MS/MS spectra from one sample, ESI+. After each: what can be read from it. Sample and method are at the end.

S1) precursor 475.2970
216.0201  4%, 251.0871  12%, 307.0590  36%, 345.1140  3%, 363.2061  100% C21H32O3P+, 373.1690  4%, 391.1500  7%, 419.1910  33%, 447.2410  5%, 457.2901  8%
Result: Tentatively bis(2,4-ditert-butylphenyl) hydrogen phosphate, CC(C)(C)c1ccc(OP(=O)(O)Oc2ccc(C(C)(C)C)cc2C(C)(C)C)c(C(C)(C)C)c1 (C28H43O4P, [M+H]+). Class: Organic phosphoric acids and derivatives. This scan alone may not settle the call. Estimated probability 0.52. RT 17.2 min.
Ranked candidates for C28H43O4P [M+H]+: bis(2,4-ditert-butylphenyl) hydrogen phosphate, CC(C)(C)c1ccc(OP(=O)(O)Oc2ccc(C(C)(C)C)cc2C(C)(C)C)c(C(C)(C)C)c1 0.52 | none of these 0.48

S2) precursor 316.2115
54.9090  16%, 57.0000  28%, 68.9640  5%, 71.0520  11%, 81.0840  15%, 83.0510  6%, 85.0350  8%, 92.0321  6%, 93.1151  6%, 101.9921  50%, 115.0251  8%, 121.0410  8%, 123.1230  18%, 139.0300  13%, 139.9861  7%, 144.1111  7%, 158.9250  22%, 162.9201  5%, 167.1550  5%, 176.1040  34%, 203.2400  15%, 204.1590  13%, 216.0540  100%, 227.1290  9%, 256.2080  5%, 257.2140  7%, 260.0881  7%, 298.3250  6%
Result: Tentative composition C16H30NO5+. This scan alone may not settle the call. Much of the strong signal is not assigned to this ion. RT 17.2 min.

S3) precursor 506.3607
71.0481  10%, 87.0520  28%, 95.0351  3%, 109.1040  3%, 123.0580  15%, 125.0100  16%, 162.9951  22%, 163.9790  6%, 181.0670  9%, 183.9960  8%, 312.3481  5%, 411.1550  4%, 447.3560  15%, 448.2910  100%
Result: Tentative composition C26H53NO6P+. This scan alone may not settle the call. RT 17.2 min.

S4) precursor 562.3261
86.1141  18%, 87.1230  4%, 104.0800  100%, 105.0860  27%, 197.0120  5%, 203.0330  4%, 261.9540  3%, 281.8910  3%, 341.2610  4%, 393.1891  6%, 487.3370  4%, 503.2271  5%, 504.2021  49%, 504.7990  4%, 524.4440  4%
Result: The ion is C26H54KNO7P+. This scan alone may not settle the call. Much of the strong signal is not assigned to this ion. RT 17.2 min.

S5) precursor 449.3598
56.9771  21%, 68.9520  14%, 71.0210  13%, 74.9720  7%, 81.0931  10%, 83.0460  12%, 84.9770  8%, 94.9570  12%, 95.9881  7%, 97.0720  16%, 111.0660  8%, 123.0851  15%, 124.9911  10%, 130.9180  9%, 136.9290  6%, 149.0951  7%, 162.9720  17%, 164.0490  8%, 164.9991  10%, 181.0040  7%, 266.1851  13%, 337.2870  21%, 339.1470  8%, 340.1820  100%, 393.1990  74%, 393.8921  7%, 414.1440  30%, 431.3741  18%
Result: Tentative composition C26H50NaO4+. Another ion of the same compound would help confirm this. RT 17.2 min.

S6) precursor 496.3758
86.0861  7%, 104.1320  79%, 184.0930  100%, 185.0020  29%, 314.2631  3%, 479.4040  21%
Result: The ion is C25H55NO6P+. This scan alone may not settle the call. RT 17.2 min.

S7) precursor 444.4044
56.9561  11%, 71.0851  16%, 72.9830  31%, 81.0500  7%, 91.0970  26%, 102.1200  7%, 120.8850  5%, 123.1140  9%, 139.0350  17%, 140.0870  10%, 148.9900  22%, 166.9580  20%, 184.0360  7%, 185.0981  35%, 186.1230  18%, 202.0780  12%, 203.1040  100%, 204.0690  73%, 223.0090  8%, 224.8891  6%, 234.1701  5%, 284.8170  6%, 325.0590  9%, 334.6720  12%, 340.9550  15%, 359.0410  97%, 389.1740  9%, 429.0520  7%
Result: The ion is C26H54NO4+. This scan alone may not settle the call. Much of the strong signal is not assigned to this ion. RT 17.2 min.

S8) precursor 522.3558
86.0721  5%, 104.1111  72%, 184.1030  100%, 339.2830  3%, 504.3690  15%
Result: The ion is C26H53NO7P+. This scan alone may not settle the call. Much of the strong signal is not assigned to this ion. RT 17.2 min.

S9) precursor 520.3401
86.0881  5%, 104.1320  68%, 159.0980  6%, 160.0500  3%, 184.0161  100% C7H7NO3P+, 383.2730  7%, 502.3221  13%
Result: Tentative composition C26H51NO7P+. Estimated probability 0.59. RT 17.2 min.

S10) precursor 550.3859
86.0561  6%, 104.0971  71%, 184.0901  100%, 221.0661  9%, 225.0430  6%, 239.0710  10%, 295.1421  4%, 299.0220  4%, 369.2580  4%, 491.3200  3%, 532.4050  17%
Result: Tentative composition C28H57NO7P+. This scan alone may not settle the call. RT 17.2 min.

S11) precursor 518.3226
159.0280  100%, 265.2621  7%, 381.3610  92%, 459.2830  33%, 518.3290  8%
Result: Tentative composition C24H50NNaO7P+. This scan alone may not settle the call. RT 17.3 min.

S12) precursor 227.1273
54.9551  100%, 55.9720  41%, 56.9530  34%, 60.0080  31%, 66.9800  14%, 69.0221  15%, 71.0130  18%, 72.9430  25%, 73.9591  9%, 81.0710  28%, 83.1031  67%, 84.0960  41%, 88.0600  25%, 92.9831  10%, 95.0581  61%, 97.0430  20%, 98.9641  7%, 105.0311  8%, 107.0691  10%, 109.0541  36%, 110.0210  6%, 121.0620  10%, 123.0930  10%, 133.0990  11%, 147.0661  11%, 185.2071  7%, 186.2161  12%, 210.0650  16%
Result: Tentative composition C12H19O4+. This scan alone may not settle the call. Much of the strong signal is not assigned to this ion. RT 17.3 min.

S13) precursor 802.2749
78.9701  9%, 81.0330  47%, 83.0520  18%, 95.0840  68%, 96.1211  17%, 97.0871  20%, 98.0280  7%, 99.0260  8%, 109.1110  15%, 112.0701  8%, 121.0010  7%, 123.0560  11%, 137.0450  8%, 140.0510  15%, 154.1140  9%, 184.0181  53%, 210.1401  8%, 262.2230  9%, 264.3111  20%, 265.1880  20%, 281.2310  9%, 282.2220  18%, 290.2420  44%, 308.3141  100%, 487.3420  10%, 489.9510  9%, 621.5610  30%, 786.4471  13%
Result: Formula: undetermined. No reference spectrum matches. RT 17.3 min.

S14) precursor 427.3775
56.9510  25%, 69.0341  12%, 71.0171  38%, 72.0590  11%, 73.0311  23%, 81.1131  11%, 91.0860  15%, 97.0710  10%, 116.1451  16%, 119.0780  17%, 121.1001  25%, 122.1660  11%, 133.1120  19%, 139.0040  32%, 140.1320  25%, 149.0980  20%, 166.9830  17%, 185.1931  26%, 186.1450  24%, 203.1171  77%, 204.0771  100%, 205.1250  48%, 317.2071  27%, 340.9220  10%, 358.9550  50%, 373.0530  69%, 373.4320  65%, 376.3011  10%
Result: The ion is C26H51O4+. This scan alone may not settle the call. Much of the strong signal is not assigned to this ion. RT 17.3 min.

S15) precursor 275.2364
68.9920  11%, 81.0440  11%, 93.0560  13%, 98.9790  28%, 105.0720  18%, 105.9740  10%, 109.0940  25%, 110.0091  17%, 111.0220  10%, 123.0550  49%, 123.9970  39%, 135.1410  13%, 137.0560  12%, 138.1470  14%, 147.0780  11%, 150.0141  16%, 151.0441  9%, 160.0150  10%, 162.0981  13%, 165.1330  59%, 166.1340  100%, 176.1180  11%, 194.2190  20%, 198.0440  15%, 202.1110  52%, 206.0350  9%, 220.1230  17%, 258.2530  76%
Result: Formula: undetermined. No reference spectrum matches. RT 17.3 min.

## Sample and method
Sample origin: Homo sapiens
Instrument: Orbitrap Eclipse
Study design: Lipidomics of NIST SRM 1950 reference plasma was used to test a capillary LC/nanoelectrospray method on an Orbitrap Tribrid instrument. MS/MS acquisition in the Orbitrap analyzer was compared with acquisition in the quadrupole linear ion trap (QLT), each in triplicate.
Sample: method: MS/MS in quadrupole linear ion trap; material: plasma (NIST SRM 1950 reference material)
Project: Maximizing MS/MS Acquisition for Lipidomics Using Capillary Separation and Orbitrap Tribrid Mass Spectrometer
Keywords: lipidomics, nanoLC, tribrid instrument
MassIVE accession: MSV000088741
